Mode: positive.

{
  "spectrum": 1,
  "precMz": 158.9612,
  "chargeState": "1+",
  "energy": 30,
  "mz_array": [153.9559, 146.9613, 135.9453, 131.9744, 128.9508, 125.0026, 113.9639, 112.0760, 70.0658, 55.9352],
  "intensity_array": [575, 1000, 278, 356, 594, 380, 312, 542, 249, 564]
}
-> Reads as iron adduct ion (FeC3H5NO3+). This scan alone may not settle the call. Retention time: 6.1 min.

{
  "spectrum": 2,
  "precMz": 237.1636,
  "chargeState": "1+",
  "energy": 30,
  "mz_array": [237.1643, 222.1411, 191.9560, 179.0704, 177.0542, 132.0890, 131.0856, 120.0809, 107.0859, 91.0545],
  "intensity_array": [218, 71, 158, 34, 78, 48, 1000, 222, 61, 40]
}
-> Low-mass fragments fit 131.0856 C10H11+, 107.0859 C8H11+. Formula candidates: C18H21+ (score 0.84, explains 39%). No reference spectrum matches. Retention time: 6.1 min.

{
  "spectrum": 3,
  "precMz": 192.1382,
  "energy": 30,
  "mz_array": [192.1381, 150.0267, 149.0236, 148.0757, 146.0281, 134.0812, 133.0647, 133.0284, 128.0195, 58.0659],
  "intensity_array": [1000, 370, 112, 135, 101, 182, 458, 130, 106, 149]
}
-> Mass differences fit C3H9N to 133.0647. Fragments: 148.0757 C9H10NO+, 133.0647 C9H9O+, 58.0659 C3H8N+. Tentative composition C12H18NO+. Retention time: 6.1 min.

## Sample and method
Sample origin: Mus musculus
Mass spectrometer: Thermo Q Exactive Orbitrap
Time: day 21 after surgery
Strain: C57BL/6
Method: positive mode
Treatment: sham surgery
Material: kidney
Data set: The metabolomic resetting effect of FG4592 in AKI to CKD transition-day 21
